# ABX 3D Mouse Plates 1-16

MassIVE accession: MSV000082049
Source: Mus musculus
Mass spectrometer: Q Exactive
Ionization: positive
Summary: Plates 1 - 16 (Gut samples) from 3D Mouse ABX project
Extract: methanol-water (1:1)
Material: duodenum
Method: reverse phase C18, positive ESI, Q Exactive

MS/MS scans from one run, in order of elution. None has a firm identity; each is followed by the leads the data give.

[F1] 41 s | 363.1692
STRONG: 70.0655 [C4H8N+]; 72.0812 [C4H10N+]; 86.0966 [C5H12N+]; 104.0530 [C4H10NS+]
MEDIUM: 56.0499 [C3H6N+]; 74.0603 [C3H8NO+]; 84.0445 [C4H6NO+]; 84.0810 [C5H10N+]; 87.0998; 88.0395 [C3H6NO2+]; 110.0717 [C5H8N3+]; 113.0712 [C5H9N2O+]; 129.1022; 161.0746 [C6H13N2OS+]; 185.0560 [C7H9N2O4+]; 189.0691 [C7H13N2O2S+]; 201.1234 [C9H17N2O3+]; 207.0792
WEAK: 132.1020 [C6H14NO2+]; 143.1181 [C7H15N2O+]; 156.0763 [C6H10N3O2+]; 157.0973 [C7H13N2O2+]
Annotation: Ion C14H27N4O5S+, likely [M+H]+ of C14H26N4O5S; structure open.

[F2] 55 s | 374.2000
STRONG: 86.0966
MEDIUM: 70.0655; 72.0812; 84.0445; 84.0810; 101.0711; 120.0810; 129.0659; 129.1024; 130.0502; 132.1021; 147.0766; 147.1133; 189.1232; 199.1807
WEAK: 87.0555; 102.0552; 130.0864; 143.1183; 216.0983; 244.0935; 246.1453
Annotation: Small ions: 147.1133 C6H15N2O2+, 147.0766 C5H11N2O3+, 143.1183 C7H15N2O+, 132.1021 C6H14NO2+, 130.0864 C6H12NO2+, 130.0502 C5H8NO3+, 129.0659 C5H9N2O2+, 120.0810 C8H10N+, 102.0552 C4H8NO2+, 101.0711 C4H9N2O+, 87.0555 C3H7N2O+, 86.0966 C5H12N+, 84.0810 C5H10N+, 84.0445 C4H6NO+, 72.0812 C4H10N+, 70.0655 C4H8N+. No formula scored well. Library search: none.

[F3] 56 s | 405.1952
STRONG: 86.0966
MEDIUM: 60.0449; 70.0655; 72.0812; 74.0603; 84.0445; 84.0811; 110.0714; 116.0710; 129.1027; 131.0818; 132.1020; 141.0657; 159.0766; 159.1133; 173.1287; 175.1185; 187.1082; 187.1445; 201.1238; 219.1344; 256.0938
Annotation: Small ions: 173.1287 C8H17N2O2+, 159.1133 C7H15N2O2+, 159.0766 C6H11N2O3+, 141.0657 C6H9N2O2+, 132.1020 C6H14NO2+, 131.0818 C5H11N2O2+, 116.0710 C5H10NO2+, 110.0714 C5H8N3+, 86.0966 C5H12N+, 84.0811 C5H10N+, 84.0445 C4H6NO+, 74.0603 C3H8NO+, 72.0812 C4H10N+, 70.0655 C4H8N+, 60.0449 C2H6NO+. No formula scored well. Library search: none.

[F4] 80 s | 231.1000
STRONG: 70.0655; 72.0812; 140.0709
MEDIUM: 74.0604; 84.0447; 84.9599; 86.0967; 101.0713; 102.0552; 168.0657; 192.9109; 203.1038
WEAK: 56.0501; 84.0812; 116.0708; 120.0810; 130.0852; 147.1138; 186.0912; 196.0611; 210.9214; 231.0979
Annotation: Small ions: 120.0810 C8H10N+, 101.0713 C4H9N2O+, 86.0967 C5H12N+, 84.0812 C5H10N+, 84.0447 C4H6NO+, 74.0604 C3H8NO+, 72.0812 C4H10N+, 70.0655 C4H8N+, 56.0501 C3H6N+. No formula scored well. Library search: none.

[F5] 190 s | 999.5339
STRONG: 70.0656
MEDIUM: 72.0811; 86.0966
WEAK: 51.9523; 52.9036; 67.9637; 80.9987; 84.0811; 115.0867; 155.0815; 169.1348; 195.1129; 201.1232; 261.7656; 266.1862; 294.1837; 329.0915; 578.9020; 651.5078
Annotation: Small ions: 155.0815 C7H11N2O2+, 115.0867 C5H11N2O+, 86.0966 C5H12N+, 84.0811 C5H10N+, 72.0811 C4H10N+, 70.0656 C4H8N+. No formula scored well. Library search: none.

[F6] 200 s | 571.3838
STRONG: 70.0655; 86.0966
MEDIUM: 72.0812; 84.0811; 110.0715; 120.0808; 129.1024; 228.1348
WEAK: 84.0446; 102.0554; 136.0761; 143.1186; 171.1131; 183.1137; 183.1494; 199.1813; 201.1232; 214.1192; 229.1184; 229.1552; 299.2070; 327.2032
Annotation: Small ions: 171.1131 C8H15N2O2+, 143.1186 C7H15N2O+, 136.0761 C8H10NO+, 120.0808 C8H10N+, 110.0715 C5H8N3+, 102.0554 C4H8NO2+, 86.0966 C5H12N+, 84.0811 C5H10N+, 84.0446 C4H6NO+, 72.0812 C4H10N+, 70.0655 C4H8N+. No formula scored well. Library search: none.

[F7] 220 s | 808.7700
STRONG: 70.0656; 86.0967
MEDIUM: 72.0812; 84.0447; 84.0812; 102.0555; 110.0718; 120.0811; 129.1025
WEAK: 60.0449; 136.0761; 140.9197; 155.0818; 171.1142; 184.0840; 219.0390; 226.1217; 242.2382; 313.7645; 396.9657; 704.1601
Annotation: Small ions: 155.0818 C7H11N2O2+, 136.0761 C8H10NO+, 120.0811 C8H10N+, 110.0718 C5H8N3+, 102.0555 C4H8NO2+, 86.0967 C5H12N+, 84.0812 C5H10N+, 84.0447 C4H6NO+, 72.0812 C4H10N+, 70.0656 C4H8N+. No formula scored well. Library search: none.

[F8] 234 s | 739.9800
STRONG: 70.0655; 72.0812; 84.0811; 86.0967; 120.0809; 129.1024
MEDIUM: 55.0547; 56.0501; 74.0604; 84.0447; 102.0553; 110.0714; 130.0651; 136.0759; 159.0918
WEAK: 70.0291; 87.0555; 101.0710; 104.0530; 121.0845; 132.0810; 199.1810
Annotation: Small ions: 159.0918 C10H11N2+, 136.0759 C8H10NO+, 130.0651 C9H8N+, 120.0809 C8H10N+, 110.0714 C5H8N3+, 102.0553 C4H8NO2+, 101.0710 C4H9N2O+, 87.0555 C3H7N2O+, 86.0967 C5H12N+, 84.0811 C5H10N+, 84.0447 C4H6NO+, 74.0604 C3H8NO+, 72.0812 C4H10N+, 70.0655 C4H8N+, 56.0501 C3H6N+, 55.0547 C4H7+. No formula scored well. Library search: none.

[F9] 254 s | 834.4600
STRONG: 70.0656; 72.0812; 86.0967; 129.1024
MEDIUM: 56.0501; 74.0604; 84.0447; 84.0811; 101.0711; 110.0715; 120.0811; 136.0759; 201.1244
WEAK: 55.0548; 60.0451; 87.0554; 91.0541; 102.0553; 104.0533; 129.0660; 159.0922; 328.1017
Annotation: Small ions: 159.0922 C10H11N2+, 136.0759 C8H10NO+, 120.0811 C8H10N+, 110.0715 C5H8N3+, 102.0553 C4H8NO2+, 101.0711 C4H9N2O+, 87.0554 C3H7N2O+, 86.0967 C5H12N+, 84.0811 C5H10N+, 84.0447 C4H6NO+, 74.0604 C3H8NO+, 72.0812 C4H10N+, 70.0656 C4H8N+, 56.0501 C3H6N+, 55.0548 C4H7+. No formula scored well. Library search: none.

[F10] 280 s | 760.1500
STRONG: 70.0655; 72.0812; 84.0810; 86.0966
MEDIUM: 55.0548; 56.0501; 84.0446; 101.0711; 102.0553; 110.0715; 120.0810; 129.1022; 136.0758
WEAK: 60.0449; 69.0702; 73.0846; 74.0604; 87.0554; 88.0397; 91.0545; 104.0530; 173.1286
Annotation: Small ions: 173.1286 C8H17N2O2+, 136.0758 C8H10NO+, 120.0810 C8H10N+, 110.0715 C5H8N3+, 102.0553 C4H8NO2+, 101.0711 C4H9N2O+, 91.0545 C7H7+, 88.0397 C3H6NO2+, 87.0554 C3H7N2O+, 86.0966 C5H12N+, 84.0810 C5H10N+, 84.0446 C4H6NO+, 74.0604 C3H8NO+, 72.0812 C4H10N+, 70.0655 C4H8N+, 69.0702 C5H9+, 60.0449 C2H6NO+, 56.0501 C3H6N+, 55.0548 C4H7+. No formula scored well. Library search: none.

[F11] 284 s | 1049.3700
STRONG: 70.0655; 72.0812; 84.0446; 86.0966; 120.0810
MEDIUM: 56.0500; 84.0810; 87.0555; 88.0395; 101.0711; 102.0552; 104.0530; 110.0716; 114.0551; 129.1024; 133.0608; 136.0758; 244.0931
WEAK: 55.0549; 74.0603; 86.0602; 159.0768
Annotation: Small ions: 159.0768 C6H11N2O3+, 136.0758 C8H10NO+, 120.0810 C8H10N+, 114.0551 C5H8NO2+, 110.0716 C5H8N3+, 102.0552 C4H8NO2+, 101.0711 C4H9N2O+, 88.0395 C3H6NO2+, 87.0555 C3H7N2O+, 86.0966 C5H12N+, 86.0602 C4H8NO+, 84.0810 C5H10N+, 84.0446 C4H6NO+, 74.0603 C3H8NO+, 72.0812 C4H10N+, 70.0655 C4H8N+, 56.0500 C3H6N+, 55.0549 C4H7+. No formula scored well. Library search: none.

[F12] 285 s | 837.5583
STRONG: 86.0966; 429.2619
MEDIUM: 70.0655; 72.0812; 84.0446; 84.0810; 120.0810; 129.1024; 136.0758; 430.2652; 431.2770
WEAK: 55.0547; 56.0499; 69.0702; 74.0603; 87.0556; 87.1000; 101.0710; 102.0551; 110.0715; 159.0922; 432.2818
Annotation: Small ions: 159.0922 C10H11N2+, 136.0758 C8H10NO+, 120.0810 C8H10N+, 110.0715 C5H8N3+, 102.0551 C4H8NO2+, 101.0710 C4H9N2O+, 87.0556 C3H7N2O+, 86.0966 C5H12N+, 84.0810 C5H10N+, 84.0446 C4H6NO+, 74.0603 C3H8NO+, 72.0812 C4H10N+, 70.0655 C4H8N+, 56.0499 C3H6N+, 55.0547 C4H7+. No formula scored well. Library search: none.

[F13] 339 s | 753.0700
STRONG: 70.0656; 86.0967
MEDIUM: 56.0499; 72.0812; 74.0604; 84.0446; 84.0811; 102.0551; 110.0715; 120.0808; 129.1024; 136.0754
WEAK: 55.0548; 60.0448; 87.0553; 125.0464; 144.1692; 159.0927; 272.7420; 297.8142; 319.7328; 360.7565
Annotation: Small ions: 120.0808 C8H10N+, 110.0715 C5H8N3+, 102.0551 C4H8NO2+, 87.0553 C3H7N2O+, 86.0967 C5H12N+, 84.0811 C5H10N+, 84.0446 C4H6NO+, 74.0604 C3H8NO+, 72.0812 C4H10N+, 70.0656 C4H8N+, 60.0448 C2H6NO+, 56.0499 C3H6N+, 55.0548 C4H7+. No formula scored well. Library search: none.

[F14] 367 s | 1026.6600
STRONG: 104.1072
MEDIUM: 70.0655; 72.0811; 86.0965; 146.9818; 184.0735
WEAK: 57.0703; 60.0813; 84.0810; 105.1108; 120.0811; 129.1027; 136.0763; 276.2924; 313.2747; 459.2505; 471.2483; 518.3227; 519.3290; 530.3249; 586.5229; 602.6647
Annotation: Small ions: 104.1072 C5H14NO+, 86.0965 C5H12N+, 72.0811 C4H10N+, 70.0655 C4H8N+. No formula scored well. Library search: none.

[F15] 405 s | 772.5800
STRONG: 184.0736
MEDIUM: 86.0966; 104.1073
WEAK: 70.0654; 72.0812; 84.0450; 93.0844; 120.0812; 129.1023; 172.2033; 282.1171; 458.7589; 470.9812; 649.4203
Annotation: Small ions: 104.1073 C5H14NO+, 86.0966 C5H12N+, 72.0812 C4H10N+. No formula scored well. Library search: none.

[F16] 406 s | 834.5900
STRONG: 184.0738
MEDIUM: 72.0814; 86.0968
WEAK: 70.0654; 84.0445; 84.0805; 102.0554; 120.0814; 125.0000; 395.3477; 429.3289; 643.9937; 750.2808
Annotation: Small ions: 120.0814 C8H10N+, 86.0968 C5H12N+, 72.0814 C4H10N+. No formula scored well. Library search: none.

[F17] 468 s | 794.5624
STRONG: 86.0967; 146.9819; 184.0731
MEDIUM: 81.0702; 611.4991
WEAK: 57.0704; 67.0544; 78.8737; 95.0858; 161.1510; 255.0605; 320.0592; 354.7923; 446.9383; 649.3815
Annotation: Small ions: 95.0858 C7H11+, 86.0967 C5H12N+, 81.0702 C6H9+, 67.0544 C5H7+, 57.0704 C4H9+. No formula scored well. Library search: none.

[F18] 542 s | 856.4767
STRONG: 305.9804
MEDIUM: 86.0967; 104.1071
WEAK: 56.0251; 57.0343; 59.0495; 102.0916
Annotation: Small ions: 104.1071 C5H14NO+, 102.0916 C5H12NO+, 86.0967 C5H12N+, 59.0495 C3H7O+. No formula scored well. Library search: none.
